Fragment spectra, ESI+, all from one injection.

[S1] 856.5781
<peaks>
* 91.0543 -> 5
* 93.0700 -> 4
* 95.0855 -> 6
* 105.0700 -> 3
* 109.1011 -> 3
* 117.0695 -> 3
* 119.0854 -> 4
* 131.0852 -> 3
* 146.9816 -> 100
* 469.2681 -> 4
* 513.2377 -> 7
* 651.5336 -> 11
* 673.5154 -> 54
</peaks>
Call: Tentatively the lipid PC 40:6 (C48H84NO8P, [M+Na]+). This scan alone may not settle the call. Confidence 0.56. RT 54.7 min.
Fragment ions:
  513.2377 C27H39NaO6P+
  146.9816 C2H5NaO4P+
  95.0855 C7H11+
  91.0543 C7H7+

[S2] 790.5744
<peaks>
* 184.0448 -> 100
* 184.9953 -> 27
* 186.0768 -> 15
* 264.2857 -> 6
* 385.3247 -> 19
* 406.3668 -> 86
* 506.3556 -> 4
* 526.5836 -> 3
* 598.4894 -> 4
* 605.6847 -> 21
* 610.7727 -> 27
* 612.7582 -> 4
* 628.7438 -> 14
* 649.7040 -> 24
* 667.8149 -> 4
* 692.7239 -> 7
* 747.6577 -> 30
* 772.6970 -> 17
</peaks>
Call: Tentative composition C46H81NO7P+. This scan alone may not settle the call. RT 58.6 min.

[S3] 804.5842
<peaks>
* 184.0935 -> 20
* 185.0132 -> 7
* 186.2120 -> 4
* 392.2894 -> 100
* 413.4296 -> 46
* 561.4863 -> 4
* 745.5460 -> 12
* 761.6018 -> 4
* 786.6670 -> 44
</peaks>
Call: Tentative composition C47H83NO7P+. This scan alone may not settle the call. RT 58.6 min.

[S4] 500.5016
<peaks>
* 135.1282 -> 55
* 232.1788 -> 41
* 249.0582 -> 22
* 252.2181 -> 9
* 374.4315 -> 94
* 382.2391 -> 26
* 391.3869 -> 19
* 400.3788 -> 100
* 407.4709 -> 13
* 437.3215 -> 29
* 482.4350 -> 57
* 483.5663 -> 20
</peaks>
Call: Tentative composition C31H66NO3+. RT 59.3 min.

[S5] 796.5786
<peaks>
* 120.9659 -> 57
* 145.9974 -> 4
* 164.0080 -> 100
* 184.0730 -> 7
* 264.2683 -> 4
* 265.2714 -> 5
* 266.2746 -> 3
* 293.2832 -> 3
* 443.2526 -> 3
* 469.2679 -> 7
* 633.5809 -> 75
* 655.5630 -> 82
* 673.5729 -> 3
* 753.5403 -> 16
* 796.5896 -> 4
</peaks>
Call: Tentative composition C43H84NNaO8P+. Class: Glycerophospholipids. Confidence 0.71. RT 60.8 min.
Fragment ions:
  796.5896 C43H84NNaO8P+ (precursor)
  753.5403 C41H79NaO8P+
  655.5630 C41H76NaO4+
  469.2679 C23H43NaO6P+
  264.2683 C18H34N+
  164.0080 C2H8NNaO4P+
  145.9974 C2H6NNaO3P+

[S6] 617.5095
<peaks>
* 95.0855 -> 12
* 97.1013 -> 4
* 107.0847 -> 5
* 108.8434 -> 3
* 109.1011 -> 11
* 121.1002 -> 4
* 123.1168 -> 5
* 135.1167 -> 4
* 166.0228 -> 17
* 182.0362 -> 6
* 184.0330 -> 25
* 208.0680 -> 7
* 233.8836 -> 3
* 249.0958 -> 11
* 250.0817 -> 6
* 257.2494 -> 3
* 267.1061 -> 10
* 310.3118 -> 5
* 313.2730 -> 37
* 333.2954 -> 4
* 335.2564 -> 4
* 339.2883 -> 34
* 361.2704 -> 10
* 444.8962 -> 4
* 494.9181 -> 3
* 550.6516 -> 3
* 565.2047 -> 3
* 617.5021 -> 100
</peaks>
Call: Fragments with one fitting formula: 135.1167 C10H15+, 123.1168 C9H15+, 109.1011 C8H13+, 107.0847 C8H11+, 97.1013 C7H13+, 95.0855 C7H11+. No confident formula. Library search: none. RT 61.2 min.

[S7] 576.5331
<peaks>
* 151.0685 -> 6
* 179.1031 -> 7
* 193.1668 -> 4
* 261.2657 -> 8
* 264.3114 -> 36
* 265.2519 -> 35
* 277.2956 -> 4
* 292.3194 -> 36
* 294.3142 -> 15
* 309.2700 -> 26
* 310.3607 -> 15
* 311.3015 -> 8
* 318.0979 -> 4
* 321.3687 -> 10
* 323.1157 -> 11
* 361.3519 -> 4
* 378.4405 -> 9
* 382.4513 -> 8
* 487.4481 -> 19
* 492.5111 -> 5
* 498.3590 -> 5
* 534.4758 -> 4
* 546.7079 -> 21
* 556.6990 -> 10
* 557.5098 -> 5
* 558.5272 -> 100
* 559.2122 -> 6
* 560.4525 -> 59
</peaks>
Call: The ion is C37H70NO3+. This scan alone may not settle the call. RT 62.3 min.

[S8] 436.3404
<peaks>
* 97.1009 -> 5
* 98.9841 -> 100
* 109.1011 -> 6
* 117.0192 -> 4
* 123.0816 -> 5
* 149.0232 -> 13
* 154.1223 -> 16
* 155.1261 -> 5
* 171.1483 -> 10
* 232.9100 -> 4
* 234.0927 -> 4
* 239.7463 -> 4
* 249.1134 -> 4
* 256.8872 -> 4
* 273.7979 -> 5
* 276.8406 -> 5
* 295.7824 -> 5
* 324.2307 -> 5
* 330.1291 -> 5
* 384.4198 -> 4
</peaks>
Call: Fragments with one fitting formula: 154.1223 C9H16NO+, 109.1011 C8H13+. No confident formula. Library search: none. RT 64.5 min.

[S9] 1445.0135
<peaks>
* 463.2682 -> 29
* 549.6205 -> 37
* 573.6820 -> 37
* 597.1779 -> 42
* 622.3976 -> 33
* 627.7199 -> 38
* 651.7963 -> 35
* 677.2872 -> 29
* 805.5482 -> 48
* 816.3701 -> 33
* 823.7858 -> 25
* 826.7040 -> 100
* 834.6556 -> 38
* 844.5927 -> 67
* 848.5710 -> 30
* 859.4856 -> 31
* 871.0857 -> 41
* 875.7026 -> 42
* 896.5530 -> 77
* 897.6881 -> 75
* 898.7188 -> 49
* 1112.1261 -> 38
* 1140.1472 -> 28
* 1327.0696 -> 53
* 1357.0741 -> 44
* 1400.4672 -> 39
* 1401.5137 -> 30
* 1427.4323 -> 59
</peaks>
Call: Tentative composition C79H146NO17P2+. The selected precursor is its M+2 isotope peak. RT 65.7 min.

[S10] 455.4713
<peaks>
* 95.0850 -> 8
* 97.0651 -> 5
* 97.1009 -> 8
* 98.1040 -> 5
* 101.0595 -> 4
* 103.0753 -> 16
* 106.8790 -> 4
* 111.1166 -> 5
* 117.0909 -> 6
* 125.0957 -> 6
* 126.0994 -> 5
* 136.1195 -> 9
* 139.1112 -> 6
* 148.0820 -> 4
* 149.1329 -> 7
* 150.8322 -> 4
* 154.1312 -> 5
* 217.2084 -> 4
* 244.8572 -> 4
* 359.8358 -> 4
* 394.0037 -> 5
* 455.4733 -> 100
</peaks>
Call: Fragments with one fitting formula: 149.1329 C11H17+, 117.0909 C6H13O2+, 111.1166 C8H15+, 103.0753 C5H11O2+, 101.0595 C5H9O2+, 97.1009 C7H13+, 97.0651 C6H9O+, 95.0850 C7H11+. No confident formula. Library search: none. RT 66.0 min.

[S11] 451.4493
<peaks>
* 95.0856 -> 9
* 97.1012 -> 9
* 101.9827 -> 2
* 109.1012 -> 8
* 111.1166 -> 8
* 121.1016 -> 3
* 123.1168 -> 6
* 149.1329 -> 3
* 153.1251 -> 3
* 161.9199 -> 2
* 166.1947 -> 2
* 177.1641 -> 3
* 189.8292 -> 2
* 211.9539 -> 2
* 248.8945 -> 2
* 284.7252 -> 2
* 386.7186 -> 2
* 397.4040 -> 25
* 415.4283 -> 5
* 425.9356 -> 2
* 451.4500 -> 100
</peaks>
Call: Tentative composition C30H59O2+. Confidence 0.84. RT 66.0 min.
Fragment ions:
  451.4500 C30H59O2+ (precursor)
  415.4283 C30H55+
  397.4040 C26H53O2+
  177.1641 C13H21+
  149.1329 C11H17+
  123.1168 C9H15+
  121.1016 C9H13+
  111.1166 C8H15+
  109.1012 C8H13+
  97.1012 C7H13+
  95.0856 C7H11+

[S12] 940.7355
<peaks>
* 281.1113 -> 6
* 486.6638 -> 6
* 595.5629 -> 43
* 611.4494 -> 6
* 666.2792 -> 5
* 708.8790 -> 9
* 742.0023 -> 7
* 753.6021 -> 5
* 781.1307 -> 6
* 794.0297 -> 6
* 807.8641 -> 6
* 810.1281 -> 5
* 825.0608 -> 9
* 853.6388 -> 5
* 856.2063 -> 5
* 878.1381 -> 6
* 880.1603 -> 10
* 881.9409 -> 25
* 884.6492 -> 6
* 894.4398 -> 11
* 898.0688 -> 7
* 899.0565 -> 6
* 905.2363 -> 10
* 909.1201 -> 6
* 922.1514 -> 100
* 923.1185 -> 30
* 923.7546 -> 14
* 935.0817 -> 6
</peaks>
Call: Tentative composition C61H98NO6+. RT 68.1 min.

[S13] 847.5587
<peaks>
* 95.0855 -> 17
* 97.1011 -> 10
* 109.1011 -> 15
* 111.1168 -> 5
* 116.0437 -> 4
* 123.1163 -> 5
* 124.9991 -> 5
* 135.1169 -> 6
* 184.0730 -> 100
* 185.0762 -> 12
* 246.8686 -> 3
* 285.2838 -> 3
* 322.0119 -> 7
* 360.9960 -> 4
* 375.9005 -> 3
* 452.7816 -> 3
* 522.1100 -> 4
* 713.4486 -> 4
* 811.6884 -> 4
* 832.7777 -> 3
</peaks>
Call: Fragments with one fitting formula: 135.1169 C10H15+, 109.1011 C8H13+, 97.1011 C7H13+, 95.0855 C7H11+. No confident formula. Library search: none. RT 68.2 min.

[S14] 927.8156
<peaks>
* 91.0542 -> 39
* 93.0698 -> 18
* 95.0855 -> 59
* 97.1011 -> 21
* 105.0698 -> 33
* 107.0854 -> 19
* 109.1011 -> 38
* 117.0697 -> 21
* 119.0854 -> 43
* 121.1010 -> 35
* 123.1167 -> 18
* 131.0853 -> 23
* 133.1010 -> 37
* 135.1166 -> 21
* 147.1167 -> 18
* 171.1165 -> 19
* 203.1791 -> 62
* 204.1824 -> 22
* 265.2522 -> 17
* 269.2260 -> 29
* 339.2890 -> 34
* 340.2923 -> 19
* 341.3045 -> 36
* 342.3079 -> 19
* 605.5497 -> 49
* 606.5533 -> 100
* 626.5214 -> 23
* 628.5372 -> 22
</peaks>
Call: Tentative composition C59H108NO6+. The selected precursor is its M+1 isotope peak. Confidence 0.67. RT 71.4 min.

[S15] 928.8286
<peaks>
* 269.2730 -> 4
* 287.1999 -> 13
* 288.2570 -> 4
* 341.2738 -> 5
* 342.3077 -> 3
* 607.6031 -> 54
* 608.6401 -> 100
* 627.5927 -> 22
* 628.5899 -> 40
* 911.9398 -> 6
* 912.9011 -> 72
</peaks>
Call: Tentative composition C59H110NO6+. Some main peaks are unassigned, so the spectrum may be mixed. RT 72.1 min.

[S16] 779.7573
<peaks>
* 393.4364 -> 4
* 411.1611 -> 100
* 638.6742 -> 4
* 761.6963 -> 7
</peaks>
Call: Tentative composition C49H99N2O4+. This ion alone may not settle the call. RT 72.5 min.

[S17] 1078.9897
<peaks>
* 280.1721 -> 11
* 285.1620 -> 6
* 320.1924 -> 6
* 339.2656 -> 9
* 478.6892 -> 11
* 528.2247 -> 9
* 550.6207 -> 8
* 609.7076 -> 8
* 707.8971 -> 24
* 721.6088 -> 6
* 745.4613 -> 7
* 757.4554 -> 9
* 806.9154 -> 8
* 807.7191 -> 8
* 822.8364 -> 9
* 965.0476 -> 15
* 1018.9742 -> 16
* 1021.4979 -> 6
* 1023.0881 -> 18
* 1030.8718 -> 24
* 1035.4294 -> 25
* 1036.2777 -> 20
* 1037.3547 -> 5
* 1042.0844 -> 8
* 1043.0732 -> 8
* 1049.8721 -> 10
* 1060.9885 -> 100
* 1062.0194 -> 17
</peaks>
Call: Tentative composition C67H132NO8+. RT 73.1 min.

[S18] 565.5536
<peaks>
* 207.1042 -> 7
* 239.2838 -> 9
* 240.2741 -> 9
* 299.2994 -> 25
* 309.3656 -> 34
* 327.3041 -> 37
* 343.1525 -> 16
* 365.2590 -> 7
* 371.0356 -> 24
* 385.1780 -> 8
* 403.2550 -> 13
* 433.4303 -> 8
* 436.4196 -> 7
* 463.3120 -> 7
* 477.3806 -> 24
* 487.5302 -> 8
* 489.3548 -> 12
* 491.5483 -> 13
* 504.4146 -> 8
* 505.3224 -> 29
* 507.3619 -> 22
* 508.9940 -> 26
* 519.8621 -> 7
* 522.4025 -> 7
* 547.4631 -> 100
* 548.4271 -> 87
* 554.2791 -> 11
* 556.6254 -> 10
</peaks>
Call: Tentative composition C37H73O3+. This scan alone may not settle the call. RT 73.5 min.

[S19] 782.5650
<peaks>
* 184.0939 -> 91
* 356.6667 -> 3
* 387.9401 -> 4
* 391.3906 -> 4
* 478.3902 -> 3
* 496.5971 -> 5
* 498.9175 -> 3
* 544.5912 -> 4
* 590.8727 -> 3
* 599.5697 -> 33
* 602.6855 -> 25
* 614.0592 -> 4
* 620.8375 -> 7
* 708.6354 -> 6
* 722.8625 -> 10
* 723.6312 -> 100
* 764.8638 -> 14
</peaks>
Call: The ion is C42H82NNaO8P+. This ion alone may not settle the call. RT 74.0 min.

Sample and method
Organism: Mus musculus
Mass spectrometer: LTQ Orbitrap Velos
Study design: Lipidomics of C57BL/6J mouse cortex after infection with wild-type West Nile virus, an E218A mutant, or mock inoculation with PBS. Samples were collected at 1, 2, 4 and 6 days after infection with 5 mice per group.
Sample metadata: method: LC-MS/MS lipidomics, positive mode, C18 150 mm; time: 1 days; material: brain cortex; strain: C57BL/6J; treatment: mock (PBS); extract: MPLEx chloroform/methanol, lipid phase
Dataset: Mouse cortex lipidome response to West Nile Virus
